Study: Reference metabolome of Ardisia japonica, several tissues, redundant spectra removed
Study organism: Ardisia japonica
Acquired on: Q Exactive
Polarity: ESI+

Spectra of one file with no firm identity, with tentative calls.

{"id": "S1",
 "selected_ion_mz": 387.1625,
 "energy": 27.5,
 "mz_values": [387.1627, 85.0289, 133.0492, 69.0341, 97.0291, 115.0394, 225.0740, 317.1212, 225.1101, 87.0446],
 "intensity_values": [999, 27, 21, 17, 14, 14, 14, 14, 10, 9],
 "ion": ["C16H28NaO9+ (precursor)", "C4H5O2+", "C5H9O4+", "C4H5O+", "C5H5O2+", "C5H7O3+", "C9H14NaO5+", "C12H22NaO8+ loss of C4H6O", "C10H18NaO4+", "C4H7O2+"]}
Annotation: Ion formula probably C16H28NaO9+. (p = 0.64)

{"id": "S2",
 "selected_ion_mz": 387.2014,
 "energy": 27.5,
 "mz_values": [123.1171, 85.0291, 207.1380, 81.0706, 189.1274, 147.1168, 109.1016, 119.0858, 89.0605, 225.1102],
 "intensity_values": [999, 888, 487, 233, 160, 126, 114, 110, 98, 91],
 "ion": ["C9H15+", "C4H5O2+", "C13H19O2+", "C6H9+", "C13H17O+", "C11H15+", "C8H13+", "C9H11+", "C4H9O2+", ""]}
Annotation: C19H31O8+; most likely C19H30O8 as [M+H]+. No structure assigned. (p = 0.88).
Ranked candidates for C19H30O8 [M+H]+: CC(=O)C=C(O)C1=C(C)CC(OC2OC(CO)C(O)C(O)C2O)CC1(C)C, p=0.32; CC(=O)C=CC12OC1(C)CC(OC1OC(CO)C(O)C(O)C1O)CC2(C)C, p=0.11; Citroside A, CC(=O)C=C=C1C(C)(C)CC(O)CC1(C)OC1OC(CO)C(O)C(O)C1O, p=0.04; not listed, p=0.53

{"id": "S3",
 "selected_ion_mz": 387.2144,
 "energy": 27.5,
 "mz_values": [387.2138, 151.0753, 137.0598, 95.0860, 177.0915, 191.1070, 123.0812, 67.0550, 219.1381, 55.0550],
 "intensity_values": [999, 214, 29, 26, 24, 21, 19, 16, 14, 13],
 "ion": ["C21H32NaO5+ (precursor)", "C9H11O2+", "C8H9O2+", "C7H11+", "C11H13O2+", "C12H15O2+", "C8H11O+", "C5H7+", "C14H19O2+", "C4H7+"]}
Annotation: Ion formula probably C21H32NaO5+. (p = 0.78)

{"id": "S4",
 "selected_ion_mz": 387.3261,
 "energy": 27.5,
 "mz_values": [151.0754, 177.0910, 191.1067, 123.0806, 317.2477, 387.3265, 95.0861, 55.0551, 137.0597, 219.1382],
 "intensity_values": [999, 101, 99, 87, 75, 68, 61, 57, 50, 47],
 "ion": ["C9H11O2+", "C11H13O2+", "C12H15O2+", "C8H11O+", "C21H33O2+ loss of C5H10", "C26H43O2+ (precursor)", "C7H11+", "C4H7+", "C8H9O2+", "C14H19O2+"]}
Annotation: Ion formula probably C26H43O2+. (p = 0.82)

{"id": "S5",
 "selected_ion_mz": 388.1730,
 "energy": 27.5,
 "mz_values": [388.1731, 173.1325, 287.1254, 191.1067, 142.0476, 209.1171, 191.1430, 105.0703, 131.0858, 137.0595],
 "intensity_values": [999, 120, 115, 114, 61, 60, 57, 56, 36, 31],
 "ion": ["C19H27NNaO6+ (precursor)", "C13H17+", "C15H20NaO4+", "C12H15O2+", "C4H9NNaO3+", "C12H17O3+", "C13H19O+", "C8H9+", "C10H11+", "C8H9O2+"]}
Annotation: Ion formula probably C19H27NNaO6+. (p = 0.60).
Ranked candidates for C19H27NO6 [M+Na]+: Harzianic acid, CCCC=CC=CC(O)=C1C(=O)C(CC(O)(C(=O)O)C(C)C)N(C)C1=O, p=0.14; CC(C=CC1(O)C(C)=CC(=O)CC1(C)C)=CC(=O)NC(C(=O)O)C(C)O, p=0.03; not listed, p=0.83

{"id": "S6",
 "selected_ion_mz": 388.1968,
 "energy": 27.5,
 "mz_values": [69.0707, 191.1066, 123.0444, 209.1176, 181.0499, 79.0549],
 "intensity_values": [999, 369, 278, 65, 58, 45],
 "ion": ["C5H9+", "C12H15O2+", "C7H7O2+", "C12H17O3+", "C9H9O4+", "C6H7+"]}
Annotation: C18H30NO8+; most likely C18H26O8 as [M+NH4]+. No structure assigned. (p = 0.81)

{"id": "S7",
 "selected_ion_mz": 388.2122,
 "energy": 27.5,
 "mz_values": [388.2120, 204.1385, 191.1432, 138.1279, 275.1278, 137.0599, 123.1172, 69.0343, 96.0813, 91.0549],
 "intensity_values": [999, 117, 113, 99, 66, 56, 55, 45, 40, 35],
 "ion": ["C22H30NO5+ (precursor)", "C13H18NO+", "C13H19O+", "C9H16N+", "C16H19O4+", "C8H9O2+", "C9H15+", "C4H5O+", "C6H10N+", "C7H7+"]}
Annotation: C22H30NO5+; most likely C22H29NO5 as [M+H]+. No structure assigned. (p = 0.84).
Ranked candidates for C22H29NO5 [M+H]+: Stemofoline, CCCCC12C3CC4C5C(C)C(=C6OC(=O)C(C)=C6OC)OC5(O3)C1CCN42, p=0.33; not listed, p=0.67

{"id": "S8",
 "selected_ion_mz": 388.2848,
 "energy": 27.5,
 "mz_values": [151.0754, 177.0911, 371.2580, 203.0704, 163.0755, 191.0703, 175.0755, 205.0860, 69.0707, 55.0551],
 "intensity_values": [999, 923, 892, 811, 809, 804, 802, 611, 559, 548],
 "ion": ["C9H11O2+", "C11H13O2+", "C24H35O3+ loss of NH3", "C12H11O3+", "C10H11O2+", "C11H11O3+", "C11H11O2+", "C12H13O3+", "C5H9+", "C4H7+"]}
Annotation: Ion formula probably C24H38NO3+. (p = 0.84)

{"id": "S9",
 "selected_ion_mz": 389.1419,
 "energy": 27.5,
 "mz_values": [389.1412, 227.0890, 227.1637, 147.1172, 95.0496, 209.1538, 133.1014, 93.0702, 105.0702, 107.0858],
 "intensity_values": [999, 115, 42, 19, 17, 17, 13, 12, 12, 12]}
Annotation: Mass differences fit C6H10O5 to 227.0890. Low-mass fragments fit 147.1172 C11H15+, 133.1014 C10H13+, 107.0858 C8H11+, 105.0702 C8H9+, 95.0496 C6H7O+, 93.0702 C7H9+. Ranked ion formulas (unconfirmed): C15H26NaO10+ (score 0.39, explains 92%); C21H25O5S+ (score 0.30, explains 92%).

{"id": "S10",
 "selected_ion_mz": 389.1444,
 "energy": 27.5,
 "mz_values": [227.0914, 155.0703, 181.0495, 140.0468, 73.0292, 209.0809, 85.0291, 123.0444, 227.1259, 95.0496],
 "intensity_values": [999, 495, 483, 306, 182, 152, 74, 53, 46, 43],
 "ion": ["C11H15O5+", "C8H11O3+", "C9H9O4+", "C7H8O3+•", "C3H5O2+", "C11H13O4+", "C4H5O2+", "C7H7O2+", "", "C6H7O+"]}
Annotation: [M+H]+ of C17H24O10; a weak lead is COc1cc(C(=O)CCOC2OC(CO)C(O)C(O)C2O)cc(OC)c1O or something close to it. (p = 0.51).
Ranked candidates for C17H24O10 [M+H]+: COc1cc(C(=O)CCOC2OC(CO)C(O)C(O)C2O)cc(OC)c1O, p=0.21; not listed, p=0.79

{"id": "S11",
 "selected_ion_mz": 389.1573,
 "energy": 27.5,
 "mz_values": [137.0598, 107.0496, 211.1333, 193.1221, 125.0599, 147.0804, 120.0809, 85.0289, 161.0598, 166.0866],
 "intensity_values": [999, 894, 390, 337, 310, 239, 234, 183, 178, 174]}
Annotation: Low-mass fragments fit 166.0866 C9H12NO2+, 137.0598 C8H9O2+, 125.0599 C7H9O2+, 120.0809 C8H10N+, 107.0496 C7H7O+, 85.0289 C4H5O2+. Commonly read as 120.0809 (phenylalanine immonium), though other structures fit.

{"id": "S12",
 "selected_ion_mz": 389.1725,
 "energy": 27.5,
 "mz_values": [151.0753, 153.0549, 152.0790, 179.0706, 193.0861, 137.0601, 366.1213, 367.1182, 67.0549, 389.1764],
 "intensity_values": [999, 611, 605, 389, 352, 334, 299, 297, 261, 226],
 "ion": ["C9H11O2+", "C8H9O3+", "", "C10H11O3+", "C11H13O3+", "C8H9O2+", "", "", "C5H7+", "C20H30KO5+ (precursor)"]}
Annotation: Ion formula probably C20H30KO5+. (p = 0.64)

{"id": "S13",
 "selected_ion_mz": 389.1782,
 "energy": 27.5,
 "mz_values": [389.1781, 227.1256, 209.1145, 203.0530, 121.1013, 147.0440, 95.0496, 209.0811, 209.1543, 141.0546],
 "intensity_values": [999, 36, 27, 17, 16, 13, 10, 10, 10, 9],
 "ion": ["C16H30NaO9+ (precursor)", "C10H20NaO4+", "C10H18NaO3+", "C6H12NaO6+", "C9H13+", "C9H7O2+", "C6H7O+", "C11H13O4+", "C13H21O2+", "C7H9O3+"]}
Annotation: C16H30NaO9+; most likely C16H30O9 as [M+Na]+. No structure assigned. (p = 0.72)

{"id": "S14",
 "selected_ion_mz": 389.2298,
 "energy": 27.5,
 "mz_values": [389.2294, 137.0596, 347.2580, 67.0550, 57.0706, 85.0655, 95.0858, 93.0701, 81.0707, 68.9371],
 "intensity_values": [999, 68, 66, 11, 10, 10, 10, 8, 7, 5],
 "ion": ["C21H34NaO5+ (precursor)", "C8H9O2+", "", "C5H7+", "C4H9+", "C5H9O+", "C7H11+", "C7H9+", "C6H9+", ""]}
Annotation: Ion formula probably C21H34NaO5+. (p = 0.68)

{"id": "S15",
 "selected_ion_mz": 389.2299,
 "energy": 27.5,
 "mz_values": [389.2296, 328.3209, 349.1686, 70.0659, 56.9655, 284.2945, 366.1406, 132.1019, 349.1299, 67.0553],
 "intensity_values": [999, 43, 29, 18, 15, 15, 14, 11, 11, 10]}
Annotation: Low-mass fragments fit 132.1019 C6H14NO2+.

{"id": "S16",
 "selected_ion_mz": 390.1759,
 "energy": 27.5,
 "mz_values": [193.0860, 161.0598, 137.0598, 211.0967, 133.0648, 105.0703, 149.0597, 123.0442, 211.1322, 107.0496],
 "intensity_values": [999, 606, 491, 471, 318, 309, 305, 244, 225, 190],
 "ion": ["C11H13O3+", "C10H9O2+", "C8H9O2+", "C11H15O4+", "C9H9O+", "C8H9+", "C9H9O2+", "C7H7O2+", "C12H19O3+", "C7H7O+"]}
Annotation: [M+NH4]+ of C17H24O9; probably Syringin, COc1cc(C=CCO)cc(OC)c1OC1OC(CO)C(O)C(O)C1O or a near isomer. (p = 0.80).
Ranked candidates for C17H24O9 [M+NH4]+: Syringin, COc1cc(C=CCO)cc(OC)c1OC1OC(CO)C(O)C(O)C1O, p=0.44; COc1ccc(C=CCO)c(OC)c1OC1OC(CO)C(O)C(O)C1O, p=0.09; not listed, p=0.47

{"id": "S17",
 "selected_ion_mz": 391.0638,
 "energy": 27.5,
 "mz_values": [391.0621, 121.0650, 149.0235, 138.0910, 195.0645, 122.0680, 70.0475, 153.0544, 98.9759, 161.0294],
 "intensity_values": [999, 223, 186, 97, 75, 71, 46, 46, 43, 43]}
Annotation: Low-mass fragments fit 153.0544 C8H9O3+, 138.0910 C8H12NO+, 121.0650 C8H9O+.

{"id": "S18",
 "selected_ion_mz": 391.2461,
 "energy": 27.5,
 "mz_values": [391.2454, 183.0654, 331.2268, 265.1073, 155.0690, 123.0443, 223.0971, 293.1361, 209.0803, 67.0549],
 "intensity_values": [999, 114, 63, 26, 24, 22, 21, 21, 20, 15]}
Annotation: Low-mass fragments fit 123.0443 C7H7O2+.

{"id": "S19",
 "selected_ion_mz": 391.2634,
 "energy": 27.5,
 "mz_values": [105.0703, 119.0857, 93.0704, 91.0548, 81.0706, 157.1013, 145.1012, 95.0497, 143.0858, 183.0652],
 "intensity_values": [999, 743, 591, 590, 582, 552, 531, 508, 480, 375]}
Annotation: Ranked ion formulas (unconfirmed): C27H35O2+ (score 0.81, explains 81%). If C27H35O2+: peaks explained: 157.1013 C12H13+, 145.1012 C11H13+, 143.0858 C11H11+, 119.0857 C9H11+, 105.0703 C8H9+, 95.0497 C6H7O+, 93.0704 C7H9+, 91.0548 C7H7+, 81.0706 C6H9+.

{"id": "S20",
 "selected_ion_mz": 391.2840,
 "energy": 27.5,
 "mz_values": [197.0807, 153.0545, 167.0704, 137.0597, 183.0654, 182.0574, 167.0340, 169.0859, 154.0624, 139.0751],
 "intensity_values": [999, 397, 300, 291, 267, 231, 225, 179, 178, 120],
 "ion": ["C10H13O4+", "C8H9O3+", "C9H11O3+", "C8H9O2+", "C9H11O4+", "C9H10O4+•", "C8H7O4+", "C9H13O3+", "C8H10O3+•", "C8H11O2+"]}
Annotation: C24H39O4+; most likely C24H38O4 as [M+H]+. No structure assigned. (p = 0.84).
Ranked candidates for C24H38O4 [M+H]+: COc1c(O)c(C)c(CC=C(C)CCC=C(C)CCCC(C)C)c(O)c1OC, p=0.23; CCCCC=CCCCCCCCCCC1=C(C)C(=O)C(OC)=C(OC)C1=O (in silico), p=0.11; CCCCC=CCCCCCCCCCC1=C(OC)C(=O)C(C)=C(OC)C1=O (in silico), p=0.03; not listed, p=0.63

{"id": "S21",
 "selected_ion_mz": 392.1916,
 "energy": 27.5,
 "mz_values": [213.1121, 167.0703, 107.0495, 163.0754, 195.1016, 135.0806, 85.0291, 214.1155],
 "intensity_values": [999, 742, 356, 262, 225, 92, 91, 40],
 "ion": ["C11H17O4+", "C9H11O3+", "C7H7O+", "C10H11O2+", "C11H15O3+", "C9H11O+", "C4H5O2+", ""]}
Annotation: [M+NH4]+ of C17H26O9; a weak lead is Dihydrosyringin, COc1cc(CCCO)cc(OC)c1OC1OC(CO)C(O)C(O)C1O or something close to it. Class: Organooxygen compounds. (p = 0.60).
Ranked candidates for C17H26O9 [M+NH4]+: Dihydrosyringin, COc1cc(CCCO)cc(OC)c1OC1OC(CO)C(O)C(O)C1O, p=0.60; not listed, p=0.40

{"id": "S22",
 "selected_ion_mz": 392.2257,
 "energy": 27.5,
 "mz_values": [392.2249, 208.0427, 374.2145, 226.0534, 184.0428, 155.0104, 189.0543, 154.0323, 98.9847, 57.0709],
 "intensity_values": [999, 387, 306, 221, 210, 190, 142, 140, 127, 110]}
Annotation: Mass differences fit H2O to 374.2145. Ranked ion formulas (unconfirmed): C22H34NO3S+ (score 0.68, explains 69%). If right, neutral C22H33NO3S, [M+H]+. If C22H34NO3S+: assigned ions: 374.2145 C22H32NO2S+, 226.0534 C10H12NO3S+, 208.0427 C10H10NO2S+, 189.0543 C11H9O3+, 184.0428 C8H10NO2S+, 154.0323 C7H8NOS+, 57.0709 C4H9+.

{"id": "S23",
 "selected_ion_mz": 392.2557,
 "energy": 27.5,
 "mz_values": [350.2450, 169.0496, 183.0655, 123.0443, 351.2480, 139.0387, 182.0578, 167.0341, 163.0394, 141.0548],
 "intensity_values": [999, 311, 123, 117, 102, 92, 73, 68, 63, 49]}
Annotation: Mass differences fit C2H2O to 350.2450. Low-mass fragments fit 169.0496 C8H9O4+, 139.0387 C7H7O3+, 123.0443 C7H7O2+. Ranked ion formulas (unconfirmed): C19H39NO5P+ (score 0.09, explains 76%).

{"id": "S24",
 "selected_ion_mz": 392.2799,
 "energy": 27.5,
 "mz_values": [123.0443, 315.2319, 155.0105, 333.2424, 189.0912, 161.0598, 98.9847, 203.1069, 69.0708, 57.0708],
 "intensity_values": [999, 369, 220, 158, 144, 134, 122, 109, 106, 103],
 "ion": ["C7H7O2+", "C21H31O2+ loss of C2H7NO2", "", "C21H33O3+ loss of C2H5NO", "C12H13O2+", "C10H9O2+", "", "C13H15O2+", "C5H9+", "C4H9+"]}
Annotation: Ion formula probably C23H38NO4+. (p = 0.84)

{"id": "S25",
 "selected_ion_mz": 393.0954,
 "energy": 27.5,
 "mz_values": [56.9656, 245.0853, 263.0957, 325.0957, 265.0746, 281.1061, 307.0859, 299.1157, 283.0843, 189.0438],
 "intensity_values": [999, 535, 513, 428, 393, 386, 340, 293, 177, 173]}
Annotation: No annotation.

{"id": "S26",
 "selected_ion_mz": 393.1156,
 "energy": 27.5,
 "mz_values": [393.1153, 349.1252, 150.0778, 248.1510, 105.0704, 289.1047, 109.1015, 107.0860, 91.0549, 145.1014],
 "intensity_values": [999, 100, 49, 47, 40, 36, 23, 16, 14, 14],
 "ion": ["C17H22NaO9+ (precursor)", "C16H22NaO7+ loss of CO2", "", "", "C8H9+", "C14H18NaO5+", "C8H13+", "C8H11+", "C7H7+", "C11H13+"]}
Annotation: Ion formula probably C17H22NaO9+. (p = 0.84)

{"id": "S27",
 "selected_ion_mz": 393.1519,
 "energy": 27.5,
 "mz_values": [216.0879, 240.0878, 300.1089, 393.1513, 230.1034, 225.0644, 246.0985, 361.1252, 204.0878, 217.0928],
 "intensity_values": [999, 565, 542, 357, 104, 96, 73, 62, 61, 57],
 "ion": ["C10H10N5O+", "C12H10N5O+", "C14H14N5O3+ loss of C2H7NO3", "C16H21N6O6+ (precursor)", "", "", "C11H12N5O2+", "C15H17N6O5+ loss of CH4O", "C9H10N5O+", ""]}
Annotation: Tentatively COC(=O)NC(C(=O)OC)C(O)Cc1c(C)nc2n(C)c3nc[nH]c3c(=O)n12 (C16H20N6O6, [M+H]+). Class: Carboxylic acids and derivatives. (p = 0.66).
Ranked candidates for C16H20N6O6 [M+H]+: COC(=O)NC(C(=O)OC)C(O)Cc1c(C)nc2n(C)c3nc[nH]c3c(=O)n12, p=0.66; COC(=O)NC(CC(O)c1c(C)nc2n(C)c3nc[nH]c3c(=O)n12)C(=O)OC (in silico), p=0.03; not listed, p=0.31

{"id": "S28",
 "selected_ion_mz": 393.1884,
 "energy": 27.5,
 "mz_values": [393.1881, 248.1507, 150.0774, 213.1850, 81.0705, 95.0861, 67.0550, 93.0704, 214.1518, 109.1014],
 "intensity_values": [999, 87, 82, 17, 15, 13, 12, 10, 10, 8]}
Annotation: Low-mass fragments fit 150.0774 C6H8N5+, 109.1014 C8H13+, 95.0861 C7H11+, 93.0704 C7H9+.

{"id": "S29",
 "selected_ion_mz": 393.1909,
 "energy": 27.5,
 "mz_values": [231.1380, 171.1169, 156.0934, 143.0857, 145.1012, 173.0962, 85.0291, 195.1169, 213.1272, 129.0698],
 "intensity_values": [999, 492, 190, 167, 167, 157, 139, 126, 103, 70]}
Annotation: Mass differences fit C6H10O5 to 231.1380, C6H12O6 to 213.1272. Ranked ion formulas (unconfirmed): C21H29O7+ (score 0.81, explains 87%). If right, neutral C21H28O7, [M+H]+. If C21H29O7+: fragments: 231.1380 C15H19O2+, 213.1272 C15H17O+, 195.1169 C15H15+, 173.0962 C12H13O+, 171.1169 C13H15+, 145.1012 C11H13+, 143.0857 C11H11+, 129.0698 C10H9+, 85.0291 C4H5O2+.

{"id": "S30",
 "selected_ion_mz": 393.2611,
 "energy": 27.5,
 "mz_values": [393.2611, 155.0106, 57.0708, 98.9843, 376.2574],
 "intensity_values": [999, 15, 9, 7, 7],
 "ion": ["C21H38NaO5+ (precursor)", "", "C4H9+", "", ""]}
Annotation: Ion formula probably C21H38NaO5+. (p = 0.51)
